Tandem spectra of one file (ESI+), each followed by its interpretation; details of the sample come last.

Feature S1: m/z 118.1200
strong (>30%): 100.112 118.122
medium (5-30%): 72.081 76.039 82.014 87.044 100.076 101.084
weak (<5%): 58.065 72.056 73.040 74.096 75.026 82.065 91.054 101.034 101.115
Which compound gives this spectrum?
Fragments with one fitting formula: 74.096 C4H12N+, 72.081 C4H10N+, 58.065 C3H8N+. RT = 1.1 min

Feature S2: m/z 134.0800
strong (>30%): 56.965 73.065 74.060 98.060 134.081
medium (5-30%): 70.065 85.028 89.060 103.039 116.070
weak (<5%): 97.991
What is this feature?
Mass differences fit H2O to 116.070, 2 H2O to 98.060, CH3NO to 89.060, C2H4O2 to 74.060. Fragments with one fitting formula: 116.070 C5H10NO2+, 103.039 C4H7O3+, 89.060 C4H9O2+, 74.060 C3H8NO+, 73.065 C4H9O+, 70.065 C4H8N+. Often a marker: 89.060 (polyethylene glycol unit); isomers are possible. RT = 1.1 min

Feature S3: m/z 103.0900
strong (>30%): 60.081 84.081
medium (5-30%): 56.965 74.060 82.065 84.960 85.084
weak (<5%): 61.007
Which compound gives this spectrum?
Not annotated. RT = 1.1 min

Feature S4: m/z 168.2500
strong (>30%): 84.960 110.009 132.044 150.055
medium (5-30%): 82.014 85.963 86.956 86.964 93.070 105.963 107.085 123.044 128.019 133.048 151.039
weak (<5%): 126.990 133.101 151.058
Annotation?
Unknown. RT = 1.1 min

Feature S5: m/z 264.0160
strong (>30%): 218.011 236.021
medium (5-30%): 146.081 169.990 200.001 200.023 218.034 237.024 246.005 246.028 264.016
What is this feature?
Mass differences fit H2O to 246.005, CO to 236.021, CH2O2 to 218.011. Ranked ion formulas (unconfirmed): C6H13NNaO5P2+, score 0.39; C8H10NO7S+, score 0.14. RT = 1.1 min

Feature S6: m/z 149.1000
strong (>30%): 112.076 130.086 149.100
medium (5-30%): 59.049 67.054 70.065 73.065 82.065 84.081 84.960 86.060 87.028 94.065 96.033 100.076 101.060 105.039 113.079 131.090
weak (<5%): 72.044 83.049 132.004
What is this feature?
The ion is C6H14NO3+. What was isolated is the M+1 isotope of that ion. Estimated probability 0.98. RT = 1.2 min

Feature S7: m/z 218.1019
strong (>30%): 218.102 [precursor]
medium (5-30%): 100.076 [C5H10NO+] 147.033 155.070 [C8H11O3+ loss of CH5NO2] 172.096 [C8H14NO3+ loss of CH2O2] 173.048 173.080 [C8H13O4+ loss of CH3NO] 190.107 [C8H16NO4+ loss of CO] 191.058 200.091
weak (<5%): 69.070 [C5H9+] 83.049 [C5H7O+] 83.060 84.960 84.996 89.059 [C4H9O2+] 111.044 [C6H7O2+] 129.022 154.085 [C8H12NO2+ loss of CH2O2 + H2O] 174.083 182.081 [C9H12NO3+ loss of 2 H2O] 199.097
Identity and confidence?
C9H16NO5+; most likely C9H15NO5 as [M+H]+. No structure assigned. Estimated probability 0.77. RT = 1.2 min

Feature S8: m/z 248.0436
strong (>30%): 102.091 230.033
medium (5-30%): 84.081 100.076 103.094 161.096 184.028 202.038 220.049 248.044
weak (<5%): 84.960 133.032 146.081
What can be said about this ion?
Mass differences fit H2O to 230.033, CO to 220.049, CH2O2 to 202.038, CH2O2 + H2O to 184.028. Fragments with one fitting formula: 100.076 C5H10NO+, 84.081 C5H10N+. Ranked ion formulas (unconfirmed): C5H16NO6P2+, score 0.11; C5H14NO8S+, score 0.09. RT = 1.2 min

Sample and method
The study covers: Bacteria, Fungi
Mass spectrometer: Q Exactive Plus
Preparation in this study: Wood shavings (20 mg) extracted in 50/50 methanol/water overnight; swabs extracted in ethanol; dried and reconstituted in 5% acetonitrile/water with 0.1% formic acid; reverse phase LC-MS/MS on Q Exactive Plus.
Method: reverse phase LC-MS/MS, Q Exactive Plus
Material: wood shavings extract
Extract: 50% methanol soak
Project: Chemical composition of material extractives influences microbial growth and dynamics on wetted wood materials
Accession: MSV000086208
